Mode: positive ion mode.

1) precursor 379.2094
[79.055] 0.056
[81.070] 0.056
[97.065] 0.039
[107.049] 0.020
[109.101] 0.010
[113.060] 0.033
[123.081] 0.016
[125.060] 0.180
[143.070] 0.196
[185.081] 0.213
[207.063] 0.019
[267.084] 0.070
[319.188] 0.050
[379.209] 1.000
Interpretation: Precursor loses C2H4O2 to 319.188. Likely formula C19H32O6 ([M+Na]+, ion C19H32NaO6+). (p = 0.76). Observed at 10.7 min.

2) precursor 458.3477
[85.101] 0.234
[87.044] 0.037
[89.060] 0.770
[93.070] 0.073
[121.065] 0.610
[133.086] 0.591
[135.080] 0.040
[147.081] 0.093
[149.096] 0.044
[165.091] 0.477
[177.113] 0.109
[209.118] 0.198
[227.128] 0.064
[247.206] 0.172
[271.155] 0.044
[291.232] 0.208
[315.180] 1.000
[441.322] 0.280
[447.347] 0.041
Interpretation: Precursor loses NH3 to 441.322. Tentatively CCCCCCCCCc1ccc(OCCOCCOCCOCCOCCO)cc1 or a related isomer (C25H44O6, [M+NH4]+). Class: Benzene and substituted derivatives. (p = 0.51). Observed at 10.7 min.
Possible structures for C25H44O6 [M+NH4]+ (probability): CCCCCCC(C)(C)c1ccc(OCCOCCOCCOCCOCCO)cc1, p=0.28; CCCCCCCCCc1ccc(OCCOCCOCCOCCOCCO)cc1, p=0.14; not listed, p=0.58

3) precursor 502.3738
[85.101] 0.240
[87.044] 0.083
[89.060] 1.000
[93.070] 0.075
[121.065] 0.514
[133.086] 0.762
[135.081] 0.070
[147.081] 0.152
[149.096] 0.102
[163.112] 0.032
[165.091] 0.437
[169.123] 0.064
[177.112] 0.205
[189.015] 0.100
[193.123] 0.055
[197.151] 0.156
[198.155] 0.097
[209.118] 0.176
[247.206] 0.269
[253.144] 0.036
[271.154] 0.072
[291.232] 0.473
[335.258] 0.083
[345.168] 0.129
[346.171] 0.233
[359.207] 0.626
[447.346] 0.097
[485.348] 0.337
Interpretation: Precursor loses NH3 to 485.348. Tentatively CCCCCCCCCc1ccc(OCCOCCOCCOCCOCCOCCO)cc1 or a related isomer (C27H48O7, [M+NH4]+). Class: Benzene and substituted derivatives. (p = 0.51). Observed at 10.7 min.
Possible structures for C27H48O7 [M+NH4]+ (probability): CCCCCCC(C)(C)c1ccc(OCCOCCOCCOCCOCCOCCO)cc1, p=0.21; CCCCCCCCCc1ccc(OCCOCCOCCOCCOCCOCCO)cc1, p=0.14; not listed, p=0.65

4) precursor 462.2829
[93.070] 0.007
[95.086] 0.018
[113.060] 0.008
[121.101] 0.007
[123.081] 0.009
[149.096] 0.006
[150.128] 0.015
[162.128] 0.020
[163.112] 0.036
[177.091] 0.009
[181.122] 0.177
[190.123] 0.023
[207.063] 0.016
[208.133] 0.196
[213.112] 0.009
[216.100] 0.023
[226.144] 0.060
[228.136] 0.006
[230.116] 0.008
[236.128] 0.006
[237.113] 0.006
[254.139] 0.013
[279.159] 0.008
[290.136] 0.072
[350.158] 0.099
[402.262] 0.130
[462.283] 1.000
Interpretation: Precursor loses C2H4O2 to 402.262. Ion formula probably C24H41NNaO6+. (p = 0.62). Observed at 10.8 min.

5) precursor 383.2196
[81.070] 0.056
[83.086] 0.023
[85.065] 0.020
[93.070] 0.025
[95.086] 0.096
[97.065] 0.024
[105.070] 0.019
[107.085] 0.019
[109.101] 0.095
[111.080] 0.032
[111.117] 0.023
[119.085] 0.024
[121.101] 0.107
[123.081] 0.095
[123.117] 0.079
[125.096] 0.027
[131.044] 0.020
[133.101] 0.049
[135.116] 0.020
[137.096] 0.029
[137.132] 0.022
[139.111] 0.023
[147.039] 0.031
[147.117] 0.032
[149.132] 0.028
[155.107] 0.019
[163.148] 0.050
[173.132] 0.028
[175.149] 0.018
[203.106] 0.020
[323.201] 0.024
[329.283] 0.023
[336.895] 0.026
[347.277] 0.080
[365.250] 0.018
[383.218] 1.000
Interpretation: Likely formula C22H32O4 ([M+Na]+, ion C22H32NaO4+). (p = 0.74). Observed at 10.8 min.

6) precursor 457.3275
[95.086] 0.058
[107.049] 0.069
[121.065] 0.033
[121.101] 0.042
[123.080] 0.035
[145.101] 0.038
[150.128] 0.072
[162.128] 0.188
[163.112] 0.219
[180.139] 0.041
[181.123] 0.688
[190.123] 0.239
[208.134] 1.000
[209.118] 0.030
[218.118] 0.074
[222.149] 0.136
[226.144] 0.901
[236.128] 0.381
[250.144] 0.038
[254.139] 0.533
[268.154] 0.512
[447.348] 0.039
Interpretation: Ion formula probably C24H45N2O6+. (p = 0.62). Observed at 10.8 min.

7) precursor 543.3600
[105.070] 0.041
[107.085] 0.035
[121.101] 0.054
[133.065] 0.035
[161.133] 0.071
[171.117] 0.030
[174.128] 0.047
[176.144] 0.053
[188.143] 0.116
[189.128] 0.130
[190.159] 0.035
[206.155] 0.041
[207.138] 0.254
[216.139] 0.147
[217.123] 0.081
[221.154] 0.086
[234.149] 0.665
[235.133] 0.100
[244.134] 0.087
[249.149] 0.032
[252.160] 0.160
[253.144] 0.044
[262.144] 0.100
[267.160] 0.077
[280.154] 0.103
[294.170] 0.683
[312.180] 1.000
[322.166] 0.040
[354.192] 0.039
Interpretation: Fragments with one fitting formula: 161.133 C12H17+, 121.101 C9H13+. Observed at 10.8 min.

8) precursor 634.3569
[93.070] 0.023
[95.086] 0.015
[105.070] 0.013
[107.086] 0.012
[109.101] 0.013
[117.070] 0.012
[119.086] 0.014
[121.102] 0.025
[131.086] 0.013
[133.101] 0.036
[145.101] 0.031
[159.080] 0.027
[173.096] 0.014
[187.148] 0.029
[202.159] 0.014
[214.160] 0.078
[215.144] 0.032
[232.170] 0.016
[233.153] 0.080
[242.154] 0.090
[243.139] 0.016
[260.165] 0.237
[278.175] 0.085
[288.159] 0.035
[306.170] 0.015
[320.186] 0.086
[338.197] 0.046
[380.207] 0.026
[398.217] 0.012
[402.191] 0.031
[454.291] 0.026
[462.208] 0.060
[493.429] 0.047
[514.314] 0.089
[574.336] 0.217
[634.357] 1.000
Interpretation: Precursor loses C2H4O2 to 574.336. Ion formula probably C32H53NNaO10+. (p = 0.56). Observed at 10.8 min.

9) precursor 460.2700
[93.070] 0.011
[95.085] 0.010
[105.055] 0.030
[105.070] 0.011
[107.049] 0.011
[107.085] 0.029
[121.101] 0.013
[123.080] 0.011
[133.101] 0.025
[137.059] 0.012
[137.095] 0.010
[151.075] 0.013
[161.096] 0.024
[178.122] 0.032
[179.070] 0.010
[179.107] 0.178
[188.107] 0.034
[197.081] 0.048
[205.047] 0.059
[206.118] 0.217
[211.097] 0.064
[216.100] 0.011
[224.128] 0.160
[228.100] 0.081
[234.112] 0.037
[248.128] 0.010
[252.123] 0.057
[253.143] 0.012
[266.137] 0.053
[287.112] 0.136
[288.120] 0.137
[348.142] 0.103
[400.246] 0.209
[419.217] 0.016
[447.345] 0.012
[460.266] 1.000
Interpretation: Fragments with one fitting formula: 133.101 C10H13+, 107.085 C8H11+, 105.055 C4H9O3+. Observed at 10.8 min.

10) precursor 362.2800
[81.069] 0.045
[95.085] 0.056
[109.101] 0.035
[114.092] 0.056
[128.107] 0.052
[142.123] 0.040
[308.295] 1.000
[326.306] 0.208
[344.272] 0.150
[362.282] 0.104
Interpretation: Fragments with one fitting formula: 128.107 C7H14NO+, 114.092 C6H12NO+. Observed at 10.9 min.

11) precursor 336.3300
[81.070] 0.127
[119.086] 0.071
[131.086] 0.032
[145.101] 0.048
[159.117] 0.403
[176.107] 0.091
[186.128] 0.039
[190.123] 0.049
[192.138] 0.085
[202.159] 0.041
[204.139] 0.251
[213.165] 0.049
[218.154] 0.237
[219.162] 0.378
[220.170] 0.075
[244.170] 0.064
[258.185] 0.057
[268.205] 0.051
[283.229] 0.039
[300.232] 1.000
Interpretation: Fragments with one fitting formula: 119.086 C9H11+, 81.070 C6H9+. Observed at 10.9 min.

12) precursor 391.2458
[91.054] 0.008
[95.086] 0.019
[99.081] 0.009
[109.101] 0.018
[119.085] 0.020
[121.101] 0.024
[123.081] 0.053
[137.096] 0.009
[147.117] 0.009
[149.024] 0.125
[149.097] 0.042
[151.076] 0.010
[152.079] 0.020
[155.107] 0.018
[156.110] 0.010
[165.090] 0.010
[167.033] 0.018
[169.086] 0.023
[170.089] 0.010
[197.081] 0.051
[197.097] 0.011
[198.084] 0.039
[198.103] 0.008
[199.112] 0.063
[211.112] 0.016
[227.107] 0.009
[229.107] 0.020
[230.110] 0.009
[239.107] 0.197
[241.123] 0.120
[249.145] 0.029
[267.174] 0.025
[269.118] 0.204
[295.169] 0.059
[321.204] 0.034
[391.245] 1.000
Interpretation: Ion formula probably C21H36NaO5+. Observed at 10.9 min.

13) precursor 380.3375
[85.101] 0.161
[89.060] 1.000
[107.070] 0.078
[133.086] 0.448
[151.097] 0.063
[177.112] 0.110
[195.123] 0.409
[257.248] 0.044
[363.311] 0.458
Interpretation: Precursor loses NH3 to 363.311. Likely 3,6,9,12-Tetraoxatetracosan-1-ol, CCCCCCCCCCCCOCCOCCOCCOCCO or a close isomer (C20H42O5, [M+NH4]+). Class: Organooxygen compounds. (p = 0.83). Observed at 10.9 min.
Possible structures for C20H42O5 [M+NH4]+ (probability): 3,6,9,12-Tetraoxatetracosan-1-ol, CCCCCCCCCCCCOCCOCCOCCOCCO, p=0.83; 2-[2-[2-[2-(3-methylundecoxy)ethoxy]ethoxy]ethoxy]ethanol, CCCCCCCCC(C)CCOCCOCCOCCOCCO, p=0.06; not listed, p=0.11

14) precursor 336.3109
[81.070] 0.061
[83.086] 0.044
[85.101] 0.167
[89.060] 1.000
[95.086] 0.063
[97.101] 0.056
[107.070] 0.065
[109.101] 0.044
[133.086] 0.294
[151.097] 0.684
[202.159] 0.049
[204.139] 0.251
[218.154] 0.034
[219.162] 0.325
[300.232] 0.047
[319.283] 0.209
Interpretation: Tentatively Triethylene Glycol Monododecyl Ether, CCCCCCCCCCCCOCCOCCOCCO or a related isomer (C18H38O4, [M+NH4]+). Class: Organooxygen compounds. (p = 0.69). Observed at 10.9 min.
Possible structures for C18H38O4 [M+NH4]+ (probability): Triethylene Glycol Monododecyl Ether, CCCCCCCCCCCCOCCOCCOCCO, p=0.69; 2-[2-[2-(10-methylundecoxy)ethoxy]ethoxy]ethanol, CC(C)CCCCCCCCCOCCOCCOCCO, p=0.06; 2-[2-[2-(3-methylundecoxy)ethoxy]ethoxy]ethanol, CCCCCCCCC(C)CCOCCOCCOCCO, p=0.05; 2-[2-[2-(9-methylundecoxy)ethoxy]ethoxy]ethanol, CCC(C)CCCCCCCCOCCOCCOCCO, p=0.04; 2-[2-[2-(5-methylundecoxy)ethoxy]ethoxy]ethanol, CCCCCCC(C)CCCCOCCOCCOCCO, p=0.03; not listed, p=0.13

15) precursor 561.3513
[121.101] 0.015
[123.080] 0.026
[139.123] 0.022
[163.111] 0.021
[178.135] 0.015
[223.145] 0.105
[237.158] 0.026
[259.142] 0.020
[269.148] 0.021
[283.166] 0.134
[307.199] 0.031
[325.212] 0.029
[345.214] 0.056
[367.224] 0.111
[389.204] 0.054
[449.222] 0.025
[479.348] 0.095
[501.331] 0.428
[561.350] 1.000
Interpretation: Precursor loses C2H4O2 to 501.331. Ion formula probably C29H50N2NaO7+. This ion alone may not settle the call. (p = 0.74). Observed at 10.9 min.

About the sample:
Sample origin: Pseudo-nitzschia delicatissima
Instrument: Q-Exactive
Study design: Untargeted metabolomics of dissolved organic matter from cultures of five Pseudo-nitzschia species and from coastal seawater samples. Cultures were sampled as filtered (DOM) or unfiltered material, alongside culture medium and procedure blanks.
Sample: extract: filtered (DOM); material: culture dissolved organic matter
Project: Pseudonitzschia Metabolomes
Tags: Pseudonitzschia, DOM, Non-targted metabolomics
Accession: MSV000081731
